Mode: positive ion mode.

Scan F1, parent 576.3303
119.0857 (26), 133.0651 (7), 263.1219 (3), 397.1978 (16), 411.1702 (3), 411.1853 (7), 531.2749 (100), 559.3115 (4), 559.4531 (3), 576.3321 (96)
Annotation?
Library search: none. Formula: undetermined. Precursor loses C2H7N to 531.2749. Small ions: 119.0857 C9H11+. Observed at 3.5 min.

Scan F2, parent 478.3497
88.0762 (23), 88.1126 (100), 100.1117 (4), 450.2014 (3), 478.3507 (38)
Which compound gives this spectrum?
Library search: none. Formula: undetermined. Small ions: 88.1126 C5H14N+, 88.0762 C4H10NO+. Observed at 3.2 min.

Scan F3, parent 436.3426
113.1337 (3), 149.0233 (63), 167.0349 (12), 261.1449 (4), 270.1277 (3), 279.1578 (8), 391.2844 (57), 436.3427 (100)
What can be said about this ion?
Ion C26H46NO4+, likely [M+NH4]+ of C26H42O4; structure open. Likely class: Benzene and substituted derivatives. This scan alone may not settle the call. Observed at 3.3 min.
Peaks:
  149.0233 C8H5O3+
  167.0349 C8H7O4+
  391.2844 C24H39O4+ (loss of C2H7N)
  436.3427 C26H46NO4+ (precursor)

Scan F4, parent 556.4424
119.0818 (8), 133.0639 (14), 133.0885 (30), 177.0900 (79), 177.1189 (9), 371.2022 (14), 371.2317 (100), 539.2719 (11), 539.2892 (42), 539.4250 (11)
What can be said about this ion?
Tentative composition C28H62NO9+. This scan alone may not settle the call. Observed at 3.5 min.

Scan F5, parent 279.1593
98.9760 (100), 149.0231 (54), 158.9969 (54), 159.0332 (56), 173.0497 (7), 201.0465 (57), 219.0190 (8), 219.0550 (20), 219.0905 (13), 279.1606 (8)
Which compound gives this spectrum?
Likely calcium adduct ion: CaC10H27N2O4+. Observed at 3.3 min.

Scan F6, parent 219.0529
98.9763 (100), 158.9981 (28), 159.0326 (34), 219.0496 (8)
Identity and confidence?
Likely metal adduct ion. Observed at 3.5 min.

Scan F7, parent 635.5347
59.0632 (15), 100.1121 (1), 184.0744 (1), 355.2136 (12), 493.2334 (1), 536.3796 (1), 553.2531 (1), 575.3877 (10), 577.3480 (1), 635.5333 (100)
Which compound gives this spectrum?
Tentative composition C38H71N2O5+. This ion alone may not settle the call. Observed at 3.3 min.

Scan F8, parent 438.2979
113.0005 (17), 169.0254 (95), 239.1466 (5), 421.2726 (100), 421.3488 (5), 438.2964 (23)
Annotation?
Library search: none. Candidate ion formulas, none certain: C21H45NO6P+ 0.70; C26H41NNaO3+ 0.22. Top candidate: [M+H]+ of C21H44NO6P. Under C21H45NO6P+: fragments: 421.2726 C21H42O6P+, 169.0254 C4H10O5P+, 113.0005 CH6O4P+. Precursor loses NH3 to 421.2726. Observed at 3.3 min.

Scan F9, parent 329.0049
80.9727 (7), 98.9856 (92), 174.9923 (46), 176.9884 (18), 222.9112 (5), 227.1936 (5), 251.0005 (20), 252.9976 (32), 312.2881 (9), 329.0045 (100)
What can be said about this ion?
Tentative composition C9H19Cl3O4P+. What was isolated is the M+2 isotope of that ion. Observed at 3.5 min.

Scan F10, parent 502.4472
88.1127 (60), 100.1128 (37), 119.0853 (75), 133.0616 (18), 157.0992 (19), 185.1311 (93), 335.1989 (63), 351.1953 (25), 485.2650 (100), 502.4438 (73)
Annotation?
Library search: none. Formula: undetermined. Small ions: 119.0853 C9H11+, 100.1128 C6H14N+, 88.1127 C5H14N+. Observed at 3.4 min.

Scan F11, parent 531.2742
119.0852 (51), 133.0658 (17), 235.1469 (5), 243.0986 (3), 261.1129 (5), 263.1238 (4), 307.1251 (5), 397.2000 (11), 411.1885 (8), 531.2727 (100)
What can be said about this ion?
Tentative composition C33H39O6+. This ion alone may not settle the call. Observed at 3.5 min.
Peaks:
  119.0852 C9H11+
  133.0658 C9H9O+
  261.1129 C15H17O4+
  397.2000 C24H29O5+
  531.2727 C33H39O6+ (precursor)

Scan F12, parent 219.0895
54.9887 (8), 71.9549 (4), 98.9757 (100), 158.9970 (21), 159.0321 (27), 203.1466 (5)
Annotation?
Likely metal adduct ion. Observed at 3.3 min.

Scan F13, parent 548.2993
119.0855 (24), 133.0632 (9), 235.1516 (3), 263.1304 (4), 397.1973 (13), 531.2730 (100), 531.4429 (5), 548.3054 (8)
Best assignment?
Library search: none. Formula: undetermined. Precursor loses NH3 to 531.2730. Small ions: 119.0855 C9H11+. Observed at 3.5 min.

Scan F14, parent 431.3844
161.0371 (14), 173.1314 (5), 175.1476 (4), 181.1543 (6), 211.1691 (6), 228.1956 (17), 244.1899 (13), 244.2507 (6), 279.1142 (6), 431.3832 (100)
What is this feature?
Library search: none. Formula: undetermined. Observed at 3.2 min.

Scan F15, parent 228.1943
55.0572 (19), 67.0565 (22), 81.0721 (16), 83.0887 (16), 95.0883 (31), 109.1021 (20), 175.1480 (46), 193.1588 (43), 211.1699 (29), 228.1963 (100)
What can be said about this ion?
Ion formula C13H26NO2+; adduct and structure open. Observed at 3.2 min.

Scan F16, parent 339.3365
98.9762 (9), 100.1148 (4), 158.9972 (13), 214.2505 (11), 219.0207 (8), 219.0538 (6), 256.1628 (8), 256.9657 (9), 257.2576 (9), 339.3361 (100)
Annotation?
Ion C21H43N2O+, likely [M+H]+ of C21H42N2O; structure open. Observed at 3.5 min.

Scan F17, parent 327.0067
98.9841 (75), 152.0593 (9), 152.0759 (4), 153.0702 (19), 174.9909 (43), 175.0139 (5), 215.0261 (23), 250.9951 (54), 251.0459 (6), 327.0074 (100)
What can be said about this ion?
Tentative composition C9H19Cl3O4P+. This scan alone may not settle the call. Observed at 3.4 min.

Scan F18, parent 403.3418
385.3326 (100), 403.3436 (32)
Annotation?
Tentative composition C23H47O5+. This ion alone may not settle the call. Observed at 3.3 min.
Peaks:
  385.3326 C23H45O4+ (loss of H2O)
  403.3436 C23H47O5+ (precursor)

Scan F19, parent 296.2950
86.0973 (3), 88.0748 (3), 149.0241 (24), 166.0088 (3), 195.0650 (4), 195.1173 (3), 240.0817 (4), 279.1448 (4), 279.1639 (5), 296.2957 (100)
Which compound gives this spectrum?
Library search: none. Formula: undetermined. Small ions: 86.0973 C5H12N+. Observed at 3.4 min.

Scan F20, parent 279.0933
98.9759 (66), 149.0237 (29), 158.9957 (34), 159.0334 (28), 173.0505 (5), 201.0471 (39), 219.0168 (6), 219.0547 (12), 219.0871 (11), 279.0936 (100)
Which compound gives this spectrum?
Ion formula C18H16OP+; adduct and structure open. Much of the strong signal is not assigned to this ion. Observed at 3.6 min.

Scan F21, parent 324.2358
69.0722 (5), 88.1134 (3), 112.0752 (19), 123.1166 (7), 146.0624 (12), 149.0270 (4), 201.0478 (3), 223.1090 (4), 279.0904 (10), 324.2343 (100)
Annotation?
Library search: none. Formula: undetermined. Small ions: 123.1166 C9H15+. Observed at 3.5 min.

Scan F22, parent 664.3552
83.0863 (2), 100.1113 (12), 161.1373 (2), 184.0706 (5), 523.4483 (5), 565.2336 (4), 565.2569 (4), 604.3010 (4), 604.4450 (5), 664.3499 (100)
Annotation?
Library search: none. Formula: undetermined. Small ions: 83.0863 C6H11+. Observed at 3.4 min.

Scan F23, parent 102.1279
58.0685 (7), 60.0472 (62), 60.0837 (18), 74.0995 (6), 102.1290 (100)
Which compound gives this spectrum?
Tentative composition C6H16N+. Observed at 3.3 min.

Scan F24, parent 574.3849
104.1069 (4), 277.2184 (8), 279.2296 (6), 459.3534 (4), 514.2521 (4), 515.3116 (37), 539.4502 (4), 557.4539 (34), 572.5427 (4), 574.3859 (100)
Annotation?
Ion formula C28H58NNaO7P+; adduct and structure open. This ion alone may not settle the call. Observed at 3.3 min.

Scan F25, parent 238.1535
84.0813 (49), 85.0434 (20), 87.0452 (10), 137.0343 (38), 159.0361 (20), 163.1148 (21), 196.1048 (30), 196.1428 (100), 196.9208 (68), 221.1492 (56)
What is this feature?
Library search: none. Formula: undetermined. Precursor loses C2H2O to 196.1428. Small ions: 84.0813 C5H10N+. Observed at 3.3 min.

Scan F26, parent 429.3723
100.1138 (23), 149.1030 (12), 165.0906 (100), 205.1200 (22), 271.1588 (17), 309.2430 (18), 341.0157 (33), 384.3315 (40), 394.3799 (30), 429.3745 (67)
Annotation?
Tentative composition C29H49O2+. Observed at 3.6 min.

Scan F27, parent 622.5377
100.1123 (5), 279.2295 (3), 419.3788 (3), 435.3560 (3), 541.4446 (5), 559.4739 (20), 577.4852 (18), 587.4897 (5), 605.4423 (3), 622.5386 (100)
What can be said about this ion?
Tentative composition C38H72NO5+. This scan alone may not settle the call. Observed at 3.3 min.
Peaks:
  559.4739 C36H63O4+ (loss of C2H9NO)
  577.4852 C36H65O5+ (loss of C2H7N)
  622.5386 C38H72NO5+ (precursor)

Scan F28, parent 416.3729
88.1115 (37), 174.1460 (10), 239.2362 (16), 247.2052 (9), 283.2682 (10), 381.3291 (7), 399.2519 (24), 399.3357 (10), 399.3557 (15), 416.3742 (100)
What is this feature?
Tentative composition C24H50NO4+. Observed at 3.5 min.

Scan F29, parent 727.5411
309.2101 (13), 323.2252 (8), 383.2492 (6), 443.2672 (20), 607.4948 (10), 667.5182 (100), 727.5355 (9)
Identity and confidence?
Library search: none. Candidate ion formulas, none certain: C38H81O8P2+ 0.09. Observed at 3.1 min.

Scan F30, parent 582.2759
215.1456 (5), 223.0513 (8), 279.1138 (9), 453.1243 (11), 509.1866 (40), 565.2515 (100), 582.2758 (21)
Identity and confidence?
Tentative composition C29H46NO7P2+. Observed at 3.4 min.
Peaks:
  223.0513 C11H12O3P+
  453.1243 C21H27O7P2+
  509.1866 C25H35O7P2+ (loss of C4H11N)
  565.2515 C29H43O7P2+ (loss of NH3)
  582.2758 C29H46NO7P2+ (precursor)

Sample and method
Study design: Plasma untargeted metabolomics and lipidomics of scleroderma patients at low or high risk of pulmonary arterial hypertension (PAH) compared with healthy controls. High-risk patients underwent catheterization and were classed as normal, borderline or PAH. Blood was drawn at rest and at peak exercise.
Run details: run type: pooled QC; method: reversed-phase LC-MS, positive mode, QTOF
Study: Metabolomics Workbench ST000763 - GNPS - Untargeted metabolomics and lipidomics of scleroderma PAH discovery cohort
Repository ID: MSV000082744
